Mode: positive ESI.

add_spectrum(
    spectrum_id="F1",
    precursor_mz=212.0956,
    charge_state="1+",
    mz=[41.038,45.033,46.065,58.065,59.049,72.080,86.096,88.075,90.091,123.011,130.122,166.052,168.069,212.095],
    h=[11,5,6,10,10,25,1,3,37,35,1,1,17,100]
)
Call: Ion formula C7H18NO4S+; adduct and structure open. Likely class: Organic sulfonic acids and derivatives. It comes off at 1210 s.
Ranked candidates for C7H17NO4S [M+H]+: C[N+](C)(CCO)CCCS(=O)(=O)[O-] (0.30); none of these (0.70)
Peaks: 41.038 C3H5+ loss of C4H13NO4S; 45.033 C2H5O+ loss of C5H13NO3S; 46.065 C2H8N+ loss of C5H10O4S; 58.065 C3H8N+ loss of C4H10O4S; 59.049 C3H7O+ loss of C4H11NO3S; 72.080 C4H10N+ loss of C3H8O4S; 88.075 C4H10NO+ loss of C3H8O3S; 90.091 C4H12NO+ loss of C3H6O3S; 123.011 C3H7O3S+ loss of C4H11NO; 168.069 C5H14NO3S+ loss of C2H4O; 212.095 precursor

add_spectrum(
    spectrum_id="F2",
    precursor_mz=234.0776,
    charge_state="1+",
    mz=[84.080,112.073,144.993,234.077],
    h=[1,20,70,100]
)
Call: Ion C7H17NNaO4S+, likely [M+Na]+ of C7H17NO4S; structure open. Likely class: Organic sulfonic acids and derivatives. It comes off at 1214 s.
Ranked candidates for C7H17NO4S [M+Na]+: C[N+](C)(CCO)CCCS(=O)(=O)[O-] (0.51); none of these (0.49)
Peaks: 112.073 C4H11NNaO+ loss of C3H6O3S; 144.993 C3H6NaO3S+ loss of C4H11NO; 234.077 precursor

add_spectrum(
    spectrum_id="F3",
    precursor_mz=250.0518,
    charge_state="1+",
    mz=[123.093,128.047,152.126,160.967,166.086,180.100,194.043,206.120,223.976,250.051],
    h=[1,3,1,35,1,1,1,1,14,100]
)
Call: Likely inorganic or metal-containing ion. It comes off at 1218 s.

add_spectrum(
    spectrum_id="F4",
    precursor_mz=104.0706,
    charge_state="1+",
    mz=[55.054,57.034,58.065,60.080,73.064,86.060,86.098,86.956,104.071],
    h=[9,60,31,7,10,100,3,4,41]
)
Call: Tentatively 3-aminoisobutanoic acid, CC(CN)C(=O)O or a related isomer (C4H9NO2, [M+H]+). It comes off at 1238 s.
Ranked candidates for C4H9NO2 [M+H]+: 3-aminoisobutanoic acid, CC(CN)C(=O)O (0.39); none of these (0.61)
Peaks: 57.034 C3H5O+ loss of CH5NO; 58.065 C3H8N+ loss of CH2O2; 60.080 C3H10N+ loss of CO2; 86.060 C4H8NO+ loss of H2O; 104.071 precursor

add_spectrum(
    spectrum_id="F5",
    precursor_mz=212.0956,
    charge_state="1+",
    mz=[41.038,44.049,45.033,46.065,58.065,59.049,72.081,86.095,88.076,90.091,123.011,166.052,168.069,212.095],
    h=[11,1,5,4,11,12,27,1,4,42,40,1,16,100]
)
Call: Ion formula C7H18NO4S+; adduct and structure open. Likely class: Organic sulfonic acids and derivatives. It comes off at 1240 s.
Ranked candidates for C7H17NO4S [M+H]+: C[N+](C)(CCO)CCCS(=O)(=O)[O-] (0.30); none of these (0.70)
Peaks: 41.038 C3H5+ loss of C4H13NO4S; 45.033 C2H5O+ loss of C5H13NO3S; 46.065 C2H8N+ loss of C5H10O4S; 58.065 C3H8N+ loss of C4H10O4S; 59.049 C3H7O+ loss of C4H11NO3S; 72.081 C4H10N+ loss of C3H8O4S; 88.076 C4H10NO+ loss of C3H8O3S; 90.091 C4H12NO+ loss of C3H6O3S; 123.011 C3H7O3S+ loss of C4H11NO; 168.069 C5H14NO3S+ loss of C2H4O; 212.095 precursor

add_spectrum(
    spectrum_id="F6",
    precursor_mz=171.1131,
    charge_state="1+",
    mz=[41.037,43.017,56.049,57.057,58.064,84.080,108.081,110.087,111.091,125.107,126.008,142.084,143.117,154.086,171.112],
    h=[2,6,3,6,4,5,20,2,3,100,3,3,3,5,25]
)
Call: Ion C8H15N2O2+, likely [M+H]+ of C8H14N2O2; structure open. Likely class: Carboxylic acids and derivatives. It comes off at 1242 s.
Peaks: 43.017 C2H3O+ loss of C6H12N2O; 84.080 C5H10N+ loss of C3H5NO2; 108.081 C7H10N+ loss of CH5NO2; 125.107 C7H13N2+ loss of CH2O2; 154.086 C8H12NO2+ loss of NH3; 171.112 precursor

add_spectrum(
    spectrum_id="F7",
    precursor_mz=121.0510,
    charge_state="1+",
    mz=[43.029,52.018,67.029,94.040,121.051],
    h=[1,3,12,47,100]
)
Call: [M+H]+ of C5H4N4, probably Purine, c1ncc2nc[nH]c2n1. It comes off at 1250 s.
Ranked candidates for C5H4N4 [M+H]+: Purine, c1ncc2nc[nH]c2n1 (0.86); none of these (0.14)
Peaks: 52.018 C3H2N+ loss of C2H3N3; 67.029 C3H3N2+ loss of C2H2N2; 94.040 C4H4N3+ loss of HCN; 121.051 precursor

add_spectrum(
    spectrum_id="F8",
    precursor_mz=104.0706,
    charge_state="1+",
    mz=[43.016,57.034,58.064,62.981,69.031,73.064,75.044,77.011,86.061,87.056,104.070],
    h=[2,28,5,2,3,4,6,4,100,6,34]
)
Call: Tentatively 3-aminoisobutanoic acid, CC(CN)C(=O)O or a related isomer (C4H9NO2, [M+H]+). It comes off at 1265 s.
Ranked candidates for C4H9NO2 [M+H]+: 3-aminoisobutanoic acid, CC(CN)C(=O)O (0.39); none of these (0.61)
Peaks: 57.034 C3H5O+ loss of CH5NO; 58.064 C3H8N+ loss of CH2O2; 75.044 C3H7O2+ loss of CH3N; 86.061 C4H8NO+ loss of H2O; 104.070 precursor

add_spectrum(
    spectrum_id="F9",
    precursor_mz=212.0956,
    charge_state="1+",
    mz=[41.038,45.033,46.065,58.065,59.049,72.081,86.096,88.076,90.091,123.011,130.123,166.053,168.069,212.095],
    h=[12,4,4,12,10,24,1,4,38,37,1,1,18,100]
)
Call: Ion formula C7H18NO4S+; adduct and structure open. Likely class: Organic sulfonic acids and derivatives. It comes off at 1274 s.
Ranked candidates for C7H17NO4S [M+H]+: C[N+](C)(CCO)CCCS(=O)(=O)[O-] (0.30); none of these (0.70)
Peaks: 41.038 C3H5+ loss of C4H13NO4S; 45.033 C2H5O+ loss of C5H13NO3S; 46.065 C2H8N+ loss of C5H10O4S; 58.065 C3H8N+ loss of C4H10O4S; 59.049 C3H7O+ loss of C4H11NO3S; 72.081 C4H10N+ loss of C3H8O4S; 88.076 C4H10NO+ loss of C3H8O3S; 90.091 C4H12NO+ loss of C3H6O3S; 123.011 C3H7O3S+ loss of C4H11NO; 168.069 C5H14NO3S+ loss of C2H4O; 212.095 precursor

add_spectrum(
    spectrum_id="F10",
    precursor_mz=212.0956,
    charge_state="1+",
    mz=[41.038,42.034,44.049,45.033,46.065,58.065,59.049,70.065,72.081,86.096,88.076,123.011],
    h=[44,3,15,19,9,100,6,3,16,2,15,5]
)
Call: [M]+ of C7H18NO4S, probably C[N+](C)(CCO)CCCS(=O)(=O)[O-]. Likely class: Organic sulfonic acids and derivatives. It comes off at 1305 s.
Ranked candidates for C7H17NO4S [M]+: C[N+](C)(CCO)CCCS(=O)(=O)[O-] (0.81); none of these (0.19)
Peaks: 41.038 C3H5+ loss of C4H13NO4S; 44.049 C2H6N+ loss of C5H12O4S; 45.033 C2H5O+ loss of C5H13NO3S; 46.065 C2H8N+ loss of C5H10O4S; 58.065 C3H8N+ dimethyliminium; 59.049 C3H7O+ loss of C4H11NO3S; 72.081 C4H10N+ loss of C3H8O4S; 88.076 C4H10NO+ loss of C3H8O3S; 123.011 C3H7O3S+ loss of C4H11NO

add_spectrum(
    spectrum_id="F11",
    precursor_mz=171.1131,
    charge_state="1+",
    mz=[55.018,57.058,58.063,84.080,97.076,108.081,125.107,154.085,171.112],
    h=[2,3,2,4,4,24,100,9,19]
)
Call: Ion C8H15N2O2+, likely [M+H]+ of C8H14N2O2; structure open. Likely class: Carboxylic acids and derivatives. It comes off at 1313 s.
Peaks: 84.080 C5H10N+ loss of C3H5NO2; 108.081 C7H10N+ loss of CH5NO2; 125.107 C7H13N2+ loss of CH2O2; 154.085 C8H12NO2+ loss of NH3; 171.112 precursor

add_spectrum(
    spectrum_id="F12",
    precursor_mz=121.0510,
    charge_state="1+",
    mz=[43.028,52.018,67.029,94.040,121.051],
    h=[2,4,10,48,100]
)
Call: [M+H]+ of C5H4N4, probably Purine, c1ncc2nc[nH]c2n1. It comes off at 1315 s.
Ranked candidates for C5H4N4 [M+H]+: Purine, c1ncc2nc[nH]c2n1 (0.86); none of these (0.14)
Peaks: 52.018 C3H2N+ loss of C2H3N3; 67.029 C3H3N2+ loss of C2H2N2; 94.040 C4H4N3+ loss of HCN; 121.051 precursor

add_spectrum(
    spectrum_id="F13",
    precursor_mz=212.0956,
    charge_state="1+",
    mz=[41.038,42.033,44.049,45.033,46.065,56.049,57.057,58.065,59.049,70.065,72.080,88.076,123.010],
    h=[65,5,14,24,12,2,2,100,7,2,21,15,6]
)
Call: [M]+ of C7H18NO4S, probably C[N+](C)(CCO)CCCS(=O)(=O)[O-]. Likely class: Organic sulfonic acids and derivatives. It comes off at 1332 s.
Ranked candidates for C7H17NO4S [M]+: C[N+](C)(CCO)CCCS(=O)(=O)[O-] (0.81); none of these (0.19)
Peaks: 41.038 C3H5+ loss of C4H13NO4S; 42.033 C2H4N+ loss of C5H14O4S; 44.049 C2H6N+ loss of C5H12O4S; 45.033 C2H5O+ loss of C5H13NO3S; 46.065 C2H8N+ loss of C5H10O4S; 58.065 C3H8N+ dimethyliminium; 59.049 C3H7O+ loss of C4H11NO3S; 72.080 C4H10N+ loss of C3H8O4S; 88.076 C4H10NO+ loss of C3H8O3S; 123.010 C3H7O3S+ loss of C4H11NO

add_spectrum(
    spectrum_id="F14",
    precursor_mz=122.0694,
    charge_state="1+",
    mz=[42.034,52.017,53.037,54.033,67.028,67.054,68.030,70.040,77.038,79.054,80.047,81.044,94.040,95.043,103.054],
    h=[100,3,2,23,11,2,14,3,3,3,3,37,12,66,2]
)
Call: Low-mass fragments fit 94.040 C4H4N3+, 81.044 C4H5N2+, 54.033 C3H4N+, 42.034 C2H4N+. No confident formula. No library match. It comes off at 1336 s.

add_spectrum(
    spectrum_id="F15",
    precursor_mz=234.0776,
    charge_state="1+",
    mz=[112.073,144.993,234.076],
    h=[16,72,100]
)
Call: Ion C7H17NNaO4S+, likely [M+Na]+ of C7H17NO4S; structure open. Likely class: Organic sulfonic acids and derivatives. It comes off at 1353 s.
Ranked candidates for C7H17NO4S [M+Na]+: C[N+](C)(CCO)CCCS(=O)(=O)[O-] (0.51); none of these (0.49)
Peaks: 112.073 C4H11NNaO+ loss of C3H6O3S; 144.993 C3H6NaO3S+ loss of C4H11NO; 234.076 precursor

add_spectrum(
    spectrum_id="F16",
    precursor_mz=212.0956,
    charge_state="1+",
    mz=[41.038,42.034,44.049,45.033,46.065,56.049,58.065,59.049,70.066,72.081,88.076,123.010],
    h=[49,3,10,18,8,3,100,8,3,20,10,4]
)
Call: [M]+ of C7H18NO4S, probably C[N+](C)(CCO)CCCS(=O)(=O)[O-]. Likely class: Organic sulfonic acids and derivatives. It comes off at 1365 s.
Ranked candidates for C7H17NO4S [M]+: C[N+](C)(CCO)CCCS(=O)(=O)[O-] (0.81); none of these (0.19)
Peaks: 41.038 C3H5+ loss of C4H13NO4S; 44.049 C2H6N+ loss of C5H12O4S; 45.033 C2H5O+ loss of C5H13NO3S; 46.065 C2H8N+ loss of C5H10O4S; 58.065 C3H8N+ dimethyliminium; 59.049 C3H7O+ loss of C4H11NO3S; 72.081 C4H10N+ loss of C3H8O4S; 88.076 C4H10NO+ loss of C3H8O3S; 123.010 C3H7O3S+ loss of C4H11NO

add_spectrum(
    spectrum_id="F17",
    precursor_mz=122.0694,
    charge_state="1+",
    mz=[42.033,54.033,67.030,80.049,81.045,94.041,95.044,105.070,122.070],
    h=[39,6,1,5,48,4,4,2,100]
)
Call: Low-mass fragments fit 81.045 C4H5N2+, 42.033 C2H4N+. No confident formula. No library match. It comes off at 1366 s.

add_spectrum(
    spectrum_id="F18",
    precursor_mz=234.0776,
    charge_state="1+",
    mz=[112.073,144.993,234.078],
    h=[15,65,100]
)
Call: Ion C7H17NNaO4S+, likely [M+Na]+ of C7H17NO4S; structure open. Likely class: Organic sulfonic acids and derivatives. This scan alone may not settle the call. It comes off at 1386 s.
Ranked candidates for C7H17NO4S [M+Na]+: C[N+](C)(CCO)CCCS(=O)(=O)[O-] (0.48); none of these (0.52)
Peaks: 112.073 C4H11NNaO+ loss of C3H6O3S; 144.993 C3H6NaO3S+ loss of C4H11NO; 234.078 precursor

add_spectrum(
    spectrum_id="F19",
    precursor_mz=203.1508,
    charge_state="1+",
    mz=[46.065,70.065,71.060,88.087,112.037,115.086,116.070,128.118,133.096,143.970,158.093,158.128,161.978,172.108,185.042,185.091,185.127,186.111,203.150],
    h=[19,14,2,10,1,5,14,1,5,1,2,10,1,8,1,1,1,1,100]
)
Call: [M+H]+ of C8H18N4O2; best candidate, uncertain: Symmetric dimethylarginine, CN=C(NC)NCCCC(N)C(=O)O. Likely class: Carboxylic acids and derivatives. It comes off at 1388 s.
Ranked candidates for C8H18N4O2 [M+H]+: Symmetric dimethylarginine, CN=C(NC)NCCCC(N)C(=O)O (0.51); N,N-dimethylarginine, [H]N=C(NCCCC(N)C(=O)O)N(C)C (0.12); none of these (0.37)
Peaks: 46.065 C2H8N+ loss of C6H11N3O2; 70.065 C4H8N+ loss of C4H11N3O2; 71.060 C3H7N2+ loss of C5H12N2O2; 88.087 C3H10N3+ loss of C5H9NO2; 115.086 C5H11N2O+ loss of C3H8N2O; 116.070 C5H10NO2+ loss of C3H9N3; 133.096 C5H13N2O2+ loss of C3H6N2; 158.093 C6H12N3O2+ loss of C2H7N; 158.128 C7H16N3O+ loss of CH3NO; 172.108 C7H14N3O2+ loss of CH5N; 203.150 precursor

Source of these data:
Organism: Mus musculus
MS platform: Agilent 6545 series quadrupole
Mouse group: A
Strain: C57BL/6
Material: feces
Time: day 5
Data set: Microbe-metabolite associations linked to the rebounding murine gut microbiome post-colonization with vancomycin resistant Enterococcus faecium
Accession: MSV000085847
